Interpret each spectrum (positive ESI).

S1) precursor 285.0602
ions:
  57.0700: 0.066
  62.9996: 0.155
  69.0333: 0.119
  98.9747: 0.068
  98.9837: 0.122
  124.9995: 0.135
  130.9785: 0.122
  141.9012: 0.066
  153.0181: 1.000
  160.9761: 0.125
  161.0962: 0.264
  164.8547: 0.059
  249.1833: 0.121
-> Tentative composition C12H13O8+. RT 3.8 min.
Assigned peaks: m/z 57.0700 C4H9+ | m/z 69.0333 C4H5O+ | m/z 153.0181 C7H5O4+ (C5H8O4 lost)
Ranked candidates for C12H14O9 [M+H-H2O]+: O=C(OCC1(O)COC(O)C1O)c1cc(O)c(O)c(O)c1, p=0.12 | O=C(OC1C(O)OCC(O)C1O)c1cc(O)c(O)c(O)c1, p=0.10 | O=C(OCC1OC(O)C(O)C1O)c1cc(O)c(O)c(O)c1 (in silico), p=0.05 | not listed, p=0.73

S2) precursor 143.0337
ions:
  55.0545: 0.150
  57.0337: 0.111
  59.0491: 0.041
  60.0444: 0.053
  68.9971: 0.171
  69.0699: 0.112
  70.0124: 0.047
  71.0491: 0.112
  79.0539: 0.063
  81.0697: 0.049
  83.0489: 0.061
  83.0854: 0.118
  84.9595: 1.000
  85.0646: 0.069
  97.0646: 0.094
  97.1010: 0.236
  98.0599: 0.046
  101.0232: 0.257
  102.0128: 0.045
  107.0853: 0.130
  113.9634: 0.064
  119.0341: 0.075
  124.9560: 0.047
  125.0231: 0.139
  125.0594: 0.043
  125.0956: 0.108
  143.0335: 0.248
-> Ion C6H7O4+, likely [M+H]+ of C6H6O4; structure open. Much of the strong signal is not assigned to this ion. RT 3.9 min.

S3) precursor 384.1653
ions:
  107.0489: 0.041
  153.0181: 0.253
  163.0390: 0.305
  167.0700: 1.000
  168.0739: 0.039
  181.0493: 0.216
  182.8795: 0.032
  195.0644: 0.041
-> Ranked ion formulas (unconfirmed): C18H26NO8+ (score 0.84, explains 81%). If right, neutral C18H22O8, [M+NH4]+. If C18H26NO8+: assigned ions: 195.0644 C10H11O4+, 181.0493 C9H9O4+, 167.0700 C9H11O3+, 163.0390 C9H7O3+, 153.0181 C7H5O4+, 107.0489 C7H7O+. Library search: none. RT 4.0 min.

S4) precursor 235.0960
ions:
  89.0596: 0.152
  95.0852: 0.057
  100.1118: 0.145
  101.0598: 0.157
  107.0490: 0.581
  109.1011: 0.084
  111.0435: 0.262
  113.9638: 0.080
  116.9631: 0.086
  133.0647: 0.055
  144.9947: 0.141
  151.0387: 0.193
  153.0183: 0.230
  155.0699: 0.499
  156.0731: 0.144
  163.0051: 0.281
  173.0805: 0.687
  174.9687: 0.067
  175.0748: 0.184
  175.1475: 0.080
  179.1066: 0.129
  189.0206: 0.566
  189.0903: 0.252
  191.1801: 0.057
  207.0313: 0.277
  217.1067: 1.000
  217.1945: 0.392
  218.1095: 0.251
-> Ion C13H15O4+, likely [M+H]+ of C13H14O4; structure open. RT 4.1 min.

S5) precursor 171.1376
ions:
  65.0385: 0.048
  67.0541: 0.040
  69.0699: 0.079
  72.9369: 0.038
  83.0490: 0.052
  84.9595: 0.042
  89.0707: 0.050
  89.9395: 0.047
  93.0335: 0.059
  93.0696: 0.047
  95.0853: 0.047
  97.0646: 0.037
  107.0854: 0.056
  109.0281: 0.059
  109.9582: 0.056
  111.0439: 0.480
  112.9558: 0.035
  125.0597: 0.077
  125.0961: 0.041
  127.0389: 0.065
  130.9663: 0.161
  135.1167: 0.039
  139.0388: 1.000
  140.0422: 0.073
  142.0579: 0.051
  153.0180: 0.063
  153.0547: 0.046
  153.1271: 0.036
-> Ion C10H19O2+, likely [M+H]+ of C10H18O2; structure open. Much of the strong signal is not assigned to this ion. RT 4.1 min.

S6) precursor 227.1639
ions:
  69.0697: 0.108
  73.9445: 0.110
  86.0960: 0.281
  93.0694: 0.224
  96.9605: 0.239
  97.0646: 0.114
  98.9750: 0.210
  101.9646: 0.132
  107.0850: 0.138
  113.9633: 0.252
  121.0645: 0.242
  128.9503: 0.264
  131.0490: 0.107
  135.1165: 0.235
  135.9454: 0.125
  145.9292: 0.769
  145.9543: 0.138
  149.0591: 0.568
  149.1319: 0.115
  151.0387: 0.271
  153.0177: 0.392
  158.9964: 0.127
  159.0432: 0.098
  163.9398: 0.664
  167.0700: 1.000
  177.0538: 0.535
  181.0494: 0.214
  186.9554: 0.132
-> Fragments with one fitting formula: 149.1319 C11H17+, 135.1165 C10H15+, 107.0850 C8H11+, 97.0646 C6H9O+, 93.0694 C7H9+, 69.0697 C5H9+. No confident formula. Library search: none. RT 4.2 min.

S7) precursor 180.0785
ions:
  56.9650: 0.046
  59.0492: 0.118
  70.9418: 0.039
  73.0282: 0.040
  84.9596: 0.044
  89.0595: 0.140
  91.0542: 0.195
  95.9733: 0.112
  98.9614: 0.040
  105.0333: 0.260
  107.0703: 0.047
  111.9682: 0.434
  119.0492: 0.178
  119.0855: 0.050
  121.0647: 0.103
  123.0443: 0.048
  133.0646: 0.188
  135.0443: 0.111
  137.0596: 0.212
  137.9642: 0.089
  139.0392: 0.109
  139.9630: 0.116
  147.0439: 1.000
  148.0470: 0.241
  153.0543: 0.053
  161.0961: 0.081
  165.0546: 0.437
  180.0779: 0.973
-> Fragments with one fitting formula: 153.0543 C8H9O3+, 139.0392 C7H7O3+, 137.0596 C8H9O2+, 121.0647 C8H9O+, 91.0542 C7H7+, 89.0595 C4H9O2+, 59.0492 C3H7O+. No confident formula. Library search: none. RT 4.2 min.

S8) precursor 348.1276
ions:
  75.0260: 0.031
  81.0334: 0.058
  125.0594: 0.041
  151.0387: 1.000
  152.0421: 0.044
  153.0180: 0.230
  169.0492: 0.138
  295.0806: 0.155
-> Tentative composition C14H22NO9+. RT 4.2 min.
Assigned peaks: m/z 81.0334 C5H5O+ | m/z 125.0594 C7H9O2+ | m/z 151.0387 C8H7O3+ (C6H15NO6 lost) | m/z 153.0180 C7H5O4+ (C7H17NO5 lost) | m/z 169.0492 C8H9O4+ (C6H13NO5 lost) | m/z 295.0806 C14H15O7+ (2 H2O + NH3 lost)

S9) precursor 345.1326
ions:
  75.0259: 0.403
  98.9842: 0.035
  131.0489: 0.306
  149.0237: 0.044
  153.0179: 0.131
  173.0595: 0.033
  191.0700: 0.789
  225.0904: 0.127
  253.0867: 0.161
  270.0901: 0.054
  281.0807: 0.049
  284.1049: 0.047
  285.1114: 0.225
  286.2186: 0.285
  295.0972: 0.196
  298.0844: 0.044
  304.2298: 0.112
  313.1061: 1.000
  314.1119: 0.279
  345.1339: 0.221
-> Tentative composition C19H21O6+. RT 4.3 min.
Assigned peaks: m/z 131.0489 C9H7O+ | m/z 149.0237 C8H5O3+ (C11H16O3 lost) | m/z 153.0179 C7H5O4+ (C12H16O2 lost) | m/z 191.0700 C11H11O3+ (C8H10O3 lost) | m/z 225.0904 C15H13O2+ (C4H8O4 lost) | m/z 281.0807 C17H13O4+ (C2H8O2 lost) | m/z 285.1114 C17H17O4+ (C2H4O2 lost) | m/z 313.1061 C18H17O5+ (CH4O lost) | m/z 345.1339 C19H21O6+ (precursor)

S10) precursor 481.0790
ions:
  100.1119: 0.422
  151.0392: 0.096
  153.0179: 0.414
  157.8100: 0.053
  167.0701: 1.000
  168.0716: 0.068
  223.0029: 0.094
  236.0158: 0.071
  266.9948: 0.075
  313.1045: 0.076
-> Fragments with one fitting formula: 167.0701 C9H11O3+, 100.1119 C6H14N+. No confident formula. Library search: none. RT 4.4 min.

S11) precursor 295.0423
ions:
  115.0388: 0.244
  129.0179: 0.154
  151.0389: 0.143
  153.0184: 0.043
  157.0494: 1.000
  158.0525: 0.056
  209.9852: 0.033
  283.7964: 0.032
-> Ranked ion formulas (unconfirmed): C11H12NaO8+ (score 0.67, explains 59%); C8H16KO9+ (score 0.09, explains 59%). If right, neutral C11H12O8, [M+Na]+. If C11H12NaO8+: fragments: 157.0494 C7H9O4+, 153.0184 C7H5O4+, 151.0389 C8H7O3+, 129.0179 C5H5O4+, 115.0388 C5H7O3+. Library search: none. RT 4.5 min.

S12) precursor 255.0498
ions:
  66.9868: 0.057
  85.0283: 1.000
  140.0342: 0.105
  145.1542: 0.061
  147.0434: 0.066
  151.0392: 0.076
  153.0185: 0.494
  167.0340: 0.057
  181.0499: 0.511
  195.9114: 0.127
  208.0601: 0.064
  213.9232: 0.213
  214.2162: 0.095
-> Tentative composition C11H11O7+. RT 4.5 min.
Assigned peaks: m/z 85.0283 C4H5O2+ (C7H6O5 lost) | m/z 147.0434 C9H7O2+ (C2H4O5 lost) | m/z 151.0392 C8H7O3+ (C3H4O4 lost) | m/z 153.0185 C7H5O4+ (C4H6O3 lost) | m/z 167.0340 C8H7O4+ (C3H4O3 lost) | m/z 181.0499 C9H9O4+ (C2H2O3 lost)

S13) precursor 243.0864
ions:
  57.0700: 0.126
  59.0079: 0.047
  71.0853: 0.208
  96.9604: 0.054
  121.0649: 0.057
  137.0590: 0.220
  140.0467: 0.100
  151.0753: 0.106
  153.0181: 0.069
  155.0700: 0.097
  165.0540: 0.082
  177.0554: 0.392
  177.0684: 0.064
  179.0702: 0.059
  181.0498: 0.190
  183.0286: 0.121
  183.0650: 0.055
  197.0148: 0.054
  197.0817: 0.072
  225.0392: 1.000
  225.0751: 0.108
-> Tentative composition C11H15O6+. This scan alone may not settle the call. RT 4.5 min.

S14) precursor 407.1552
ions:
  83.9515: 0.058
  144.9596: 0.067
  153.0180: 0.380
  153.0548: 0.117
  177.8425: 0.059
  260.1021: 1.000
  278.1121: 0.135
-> Tentative composition C18H23N4O7+. RT 4.6 min.
Assigned peaks: m/z 153.0180 C7H5O4+ | m/z 153.0548 C8H9O3+ | m/z 260.1021 C13H14N3O3+ (C5H9NO4 lost)

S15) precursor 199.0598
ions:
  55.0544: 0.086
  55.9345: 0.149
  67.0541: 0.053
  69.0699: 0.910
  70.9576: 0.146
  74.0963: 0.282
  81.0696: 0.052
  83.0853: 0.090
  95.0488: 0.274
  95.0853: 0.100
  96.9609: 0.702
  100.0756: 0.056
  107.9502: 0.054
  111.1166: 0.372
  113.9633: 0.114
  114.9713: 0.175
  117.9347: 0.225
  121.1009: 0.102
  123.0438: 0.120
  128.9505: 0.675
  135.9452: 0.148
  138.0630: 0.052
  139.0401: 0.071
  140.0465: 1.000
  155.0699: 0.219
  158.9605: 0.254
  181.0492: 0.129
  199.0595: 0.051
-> Ion C9H11O5+, likely [M+H]+ of C9H10O5; structure open. Much of the strong signal is not assigned to this ion. RT 4.9 min.

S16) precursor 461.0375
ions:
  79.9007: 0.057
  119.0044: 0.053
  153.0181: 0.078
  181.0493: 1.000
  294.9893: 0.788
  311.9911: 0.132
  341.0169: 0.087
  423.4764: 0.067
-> Ranked ion formulas (unconfirmed): C20H14ClN2O9+ (score 0.14, explains 79%). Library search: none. RT 4.9 min.

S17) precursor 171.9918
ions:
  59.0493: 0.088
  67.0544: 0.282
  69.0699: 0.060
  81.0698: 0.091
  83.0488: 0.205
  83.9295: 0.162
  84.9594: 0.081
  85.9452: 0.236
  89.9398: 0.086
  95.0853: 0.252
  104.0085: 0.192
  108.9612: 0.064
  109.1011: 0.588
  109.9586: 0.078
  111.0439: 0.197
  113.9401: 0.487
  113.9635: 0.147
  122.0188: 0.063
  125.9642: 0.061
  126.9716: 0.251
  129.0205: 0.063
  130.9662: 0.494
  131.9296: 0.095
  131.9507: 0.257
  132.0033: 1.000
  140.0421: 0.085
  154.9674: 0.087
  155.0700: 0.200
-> No confident formula. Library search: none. RT 5.1 min.

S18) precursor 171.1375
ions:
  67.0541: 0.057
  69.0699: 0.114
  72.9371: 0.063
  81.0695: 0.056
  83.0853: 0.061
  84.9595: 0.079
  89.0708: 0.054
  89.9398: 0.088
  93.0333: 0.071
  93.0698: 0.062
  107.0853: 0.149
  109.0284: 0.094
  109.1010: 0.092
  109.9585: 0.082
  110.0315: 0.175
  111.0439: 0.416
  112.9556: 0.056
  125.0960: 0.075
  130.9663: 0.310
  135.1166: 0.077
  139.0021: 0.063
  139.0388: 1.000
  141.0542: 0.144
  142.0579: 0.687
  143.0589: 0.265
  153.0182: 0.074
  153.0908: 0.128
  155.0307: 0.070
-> Ion C10H19O2+, likely [M+H]+ of C10H18O2; structure open. Much of the strong signal is not assigned to this ion. RT 5.1 min.

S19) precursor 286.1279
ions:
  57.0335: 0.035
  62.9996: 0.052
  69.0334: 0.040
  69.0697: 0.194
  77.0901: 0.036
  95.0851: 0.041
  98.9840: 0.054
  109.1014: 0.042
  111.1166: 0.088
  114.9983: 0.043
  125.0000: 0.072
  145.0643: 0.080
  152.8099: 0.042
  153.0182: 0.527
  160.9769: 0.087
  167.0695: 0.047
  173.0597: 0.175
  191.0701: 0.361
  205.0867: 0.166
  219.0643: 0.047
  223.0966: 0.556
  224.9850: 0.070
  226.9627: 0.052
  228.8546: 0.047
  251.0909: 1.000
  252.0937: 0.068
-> Tentative composition C13H20NO6+. This ion alone may not settle the call. RT 5.1 min.
Assigned peaks: m/z 69.0334 C4H5O+ | m/z 69.0697 C5H9+ | m/z 95.0851 C7H11+ (C6H9NO6 lost) | m/z 109.1014 C8H13+ (C5H7NO6 lost) | m/z 111.1166 C8H15+ (C5H5NO6 lost) | m/z 145.0643 C10H9O+ (C3H11NO5 lost) | m/z 153.0182 C7H5O4+ (C6H15NO2 lost) | m/z 167.0695 C9H11O3+ (C4H9NO3 lost) | m/z 173.0597 C11H9O2+ (C2H11NO4 lost) | m/z 191.0701 C11H11O3+ (C2H9NO3 lost) | m/z 219.0643 C12H11O4+ (CH9NO2 lost) | m/z 223.0966 C12H15O4+ (CH5NO2 lost) | m/z 251.0909 C13H15O5+ (H2O + NH3 lost)

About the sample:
Organisms in the study include: Aspergillaceae sp., Meruliaceae sp.
Instrument: Q Exactive Plus
Preparation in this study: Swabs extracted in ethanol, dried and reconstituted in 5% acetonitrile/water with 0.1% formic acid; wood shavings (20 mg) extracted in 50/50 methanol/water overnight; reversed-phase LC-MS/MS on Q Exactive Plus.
Material: unwetted wood shavings
Extract: 50/50 methanol/water
Dataset: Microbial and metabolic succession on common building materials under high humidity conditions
Tags: metabolomics, built environment, wood
